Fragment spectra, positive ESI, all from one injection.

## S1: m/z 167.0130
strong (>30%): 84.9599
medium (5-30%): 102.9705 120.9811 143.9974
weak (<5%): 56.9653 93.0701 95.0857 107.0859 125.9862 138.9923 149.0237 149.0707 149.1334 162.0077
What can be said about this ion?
Reads as inorganic or metal-containing ion. It comes off at 3.0 min.

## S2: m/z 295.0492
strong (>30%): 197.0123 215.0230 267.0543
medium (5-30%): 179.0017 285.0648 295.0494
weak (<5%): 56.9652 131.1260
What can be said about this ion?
Reads as metal adduct ion. It comes off at 3.0 min.

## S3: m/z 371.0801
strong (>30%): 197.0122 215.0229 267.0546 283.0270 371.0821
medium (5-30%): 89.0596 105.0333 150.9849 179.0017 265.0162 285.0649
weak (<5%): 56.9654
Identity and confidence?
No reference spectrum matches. Candidate ion formulas, none certain: C16H19O8S+ 0.73. Assuming C16H19O8S+: fragments: 283.0270 C12H11O6S+, 267.0546 C9H15O7S+, 265.0162 C12H9O5S+, 215.0229 C5H11O7S+, 197.0122 C5H9O6S+, 179.0017 C5H7O5S+, 105.0333 C7H5O+, 89.0596 C4H9O2+. It comes off at 3.1 min.

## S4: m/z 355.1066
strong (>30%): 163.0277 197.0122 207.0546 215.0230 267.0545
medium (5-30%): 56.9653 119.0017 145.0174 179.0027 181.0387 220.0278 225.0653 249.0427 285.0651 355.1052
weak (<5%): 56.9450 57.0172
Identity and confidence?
Reads as metal adduct ion. It comes off at 3.1 min.

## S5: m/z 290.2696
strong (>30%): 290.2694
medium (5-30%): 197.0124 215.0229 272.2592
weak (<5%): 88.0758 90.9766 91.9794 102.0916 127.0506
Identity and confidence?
Tentative composition C16H36NO3+. It comes off at 3.2 min.

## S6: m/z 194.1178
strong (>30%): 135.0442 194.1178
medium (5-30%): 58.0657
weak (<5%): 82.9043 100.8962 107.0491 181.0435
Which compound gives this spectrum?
Likely formula C11H16NO2 ([M]+, ion C11H16NO2+). It comes off at 3.7 min.
Structure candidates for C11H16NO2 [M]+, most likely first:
(4-carboxyphenyl)methyl-trimethylazanium, C[N+](C)(C)Cc1ccc(C(=O)O)cc1: 0.52
(3-carboxyphenyl)methyl-trimethylazanium, C[N+](C)(C)Cc1cccc(C(=O)O)c1: 0.06
none of these: 0.42
Annotated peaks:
m/z 194.1178 C11H16NO2+ precursor
m/z 135.0442 C8H7O2+ (C3H9N lost)
m/z 107.0491 C7H7O+ (C4H9NO lost)
m/z 58.0657 C3H8N+ (C8H8O2 lost)

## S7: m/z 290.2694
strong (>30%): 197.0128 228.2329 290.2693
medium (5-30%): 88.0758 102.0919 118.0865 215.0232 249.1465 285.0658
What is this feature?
Tentative composition C16H36NO3+. It comes off at 3.8 min.
Annotated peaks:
m/z 290.2693 C16H36NO3+ precursor
m/z 228.2329 C14H30NO+ (C2H6O2 lost)
m/z 118.0865 C5H12NO2+ (C11H24O lost)
m/z 102.0919 C5H12NO+ (C11H24O2 lost)
m/z 88.0758 C4H10NO+

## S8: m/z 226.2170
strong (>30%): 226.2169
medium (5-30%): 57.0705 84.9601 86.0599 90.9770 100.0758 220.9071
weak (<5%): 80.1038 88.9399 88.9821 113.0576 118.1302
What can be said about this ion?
Composition C14H28NO+; not identified further. A better scan would help confirm this. It comes off at 3.9 min.

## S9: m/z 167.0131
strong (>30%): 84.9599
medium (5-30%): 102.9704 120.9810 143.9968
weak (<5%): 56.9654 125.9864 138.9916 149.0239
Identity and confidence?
Reads as inorganic or metal-containing ion. It comes off at 4.0 min.

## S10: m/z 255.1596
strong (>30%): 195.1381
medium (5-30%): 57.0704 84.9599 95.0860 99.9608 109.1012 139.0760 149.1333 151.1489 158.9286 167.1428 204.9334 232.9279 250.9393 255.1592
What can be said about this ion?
Likely formula C14H22O4 ([M+H]+, ion C14H23O4+). It comes off at 4.1 min.
Annotated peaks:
m/z 255.1592 C14H23O4+ precursor
m/z 195.1381 C12H19O2+ (C2H4O2 lost)
m/z 167.1428 C11H19O+ (C3H4O3 lost)
m/z 151.1489 C11H19+ (C3H4O4 lost)
m/z 149.1333 C11H17+ (C3H6O4 lost)
m/z 139.0760 C8H11O2+ (C6H12O2 lost)
m/z 109.1012 C8H13+ (C6H10O4 lost)
m/z 95.0860 C7H11+ (C7H12O4 lost)
m/z 57.0704 C4H9+ (C10H14O4 lost)

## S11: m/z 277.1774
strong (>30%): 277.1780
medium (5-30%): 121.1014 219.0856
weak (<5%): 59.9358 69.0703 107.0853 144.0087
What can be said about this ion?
Tentative composition C15H26NaO3+. A better scan would help confirm this. It comes off at 4.3 min.

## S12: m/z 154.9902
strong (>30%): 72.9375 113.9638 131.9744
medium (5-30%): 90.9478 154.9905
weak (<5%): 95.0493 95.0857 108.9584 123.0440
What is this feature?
Reads as inorganic or metal-containing ion. It comes off at 4.3 min.

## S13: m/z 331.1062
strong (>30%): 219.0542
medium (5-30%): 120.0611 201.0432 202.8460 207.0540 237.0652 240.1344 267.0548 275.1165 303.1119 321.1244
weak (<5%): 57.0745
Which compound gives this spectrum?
Reads as metal adduct ion. It comes off at 4.4 min.

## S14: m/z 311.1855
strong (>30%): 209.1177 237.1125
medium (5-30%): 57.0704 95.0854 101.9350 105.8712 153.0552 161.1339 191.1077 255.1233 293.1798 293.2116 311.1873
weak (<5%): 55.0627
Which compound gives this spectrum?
Likely formula C17H26O5 ([M+H]+, ion C17H27O5+). It comes off at 4.4 min.
Annotated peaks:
m/z 311.1873 C17H27O5+ precursor
m/z 255.1233 C13H19O5+ (C4H8 lost)
m/z 237.1125 C13H17O4+ (C4H10O lost)
m/z 209.1177 C12H17O3+ (C5H10O2 lost)
m/z 191.1077 C12H15O2+ (C5H12O3 lost)
m/z 153.0552 C8H9O3+ (C9H18O2 lost)
m/z 95.0854 C7H11+
m/z 57.0704 C4H9+

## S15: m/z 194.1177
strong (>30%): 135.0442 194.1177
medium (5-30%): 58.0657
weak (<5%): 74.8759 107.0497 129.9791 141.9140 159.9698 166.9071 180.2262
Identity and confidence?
Likely formula C11H16NO2 ([M]+, ion C11H16NO2+). It comes off at 4.5 min.
Structure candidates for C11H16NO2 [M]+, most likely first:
(4-carboxyphenyl)methyl-trimethylazanium, C[N+](C)(C)Cc1ccc(C(=O)O)cc1: 0.52
(3-carboxyphenyl)methyl-trimethylazanium, C[N+](C)(C)Cc1cccc(C(=O)O)c1: 0.06
none of these: 0.42
Annotated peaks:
m/z 194.1177 C11H16NO2+ precursor
m/z 135.0442 C8H7O2+ (C3H9N lost)
m/z 58.0657 C3H8N+ (C8H8O2 lost)

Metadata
MS platform: Q Exactive
Run type: blank
Title: Bacteriophage
